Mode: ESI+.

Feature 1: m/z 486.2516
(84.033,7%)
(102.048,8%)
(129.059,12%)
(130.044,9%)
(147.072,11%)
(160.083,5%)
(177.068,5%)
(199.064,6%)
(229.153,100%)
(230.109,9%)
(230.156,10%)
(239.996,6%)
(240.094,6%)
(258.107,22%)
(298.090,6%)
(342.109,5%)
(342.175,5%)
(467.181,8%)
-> C21H36N5O8+; most likely C21H35N5O8 as [M+H]+. No structure assigned. A better scan would help confirm this. Estimated probability 0.72. Observed at 1.4 min.
Assigned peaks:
240.094: C5H14N5O6+
258.107: C10H16N3O5+
298.090: C13H16NO7+
342.175: C14H24N5O5+

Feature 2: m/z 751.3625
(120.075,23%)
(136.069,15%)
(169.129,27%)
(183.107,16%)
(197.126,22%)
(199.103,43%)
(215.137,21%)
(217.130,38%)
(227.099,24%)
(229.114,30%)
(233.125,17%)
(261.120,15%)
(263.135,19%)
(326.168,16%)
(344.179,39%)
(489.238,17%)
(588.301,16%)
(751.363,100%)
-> Best ion formula, uncertain: C38H51N6O10+. A better scan would help confirm this. Estimated probability 0.71. Observed at 2.7 min.
Ranked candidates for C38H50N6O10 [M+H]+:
CC(C)C(NC(=O)C(N)Cc1ccc(O)cc1)C(=O)N1CCCC1C(=O)NC(CCC(=O)O)C(=O)N1CCCC1C(=O)NC(Cc1ccccc1)C(=O)O (0.10)
CC(C)C(NC(=O)C1CCCN1C(=O)C(N)Cc1ccc(O)cc1)C(=O)NC(CCC(=O)O)C(=O)N1CCCC1C(=O)NC(Cc1ccccc1)C(=O)O (0.09)
other (0.81)
Assigned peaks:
183.107: C4H15N4O4+
199.103: C4H15N4O5+
215.137: C10H19N2O3+
217.130: C8H17N4O3+
227.099: C5H15N4O6+
229.114: C5H17N4O6+
233.125: C8H17N4O4+
261.120: C9H17N4O5+
263.135: C9H19N4O5+
344.179: C15H26N3O6+
489.238: C29H33N2O5+
751.363: C38H51N6O10+ (precursor)

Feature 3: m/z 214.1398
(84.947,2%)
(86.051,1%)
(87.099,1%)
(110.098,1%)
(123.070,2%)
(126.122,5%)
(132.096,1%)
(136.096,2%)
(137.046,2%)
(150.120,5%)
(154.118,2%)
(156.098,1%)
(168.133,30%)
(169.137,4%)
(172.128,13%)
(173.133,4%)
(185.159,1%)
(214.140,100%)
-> Mass differences fit CH2O2 to 168.133. Fragments with one fitting formula: 136.096 C5H14NO3+. Observed at 3.0 min.

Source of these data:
Instrument: maXis
Run type: blank
Method: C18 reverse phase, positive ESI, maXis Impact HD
Project: HMP cultures full set
Accession: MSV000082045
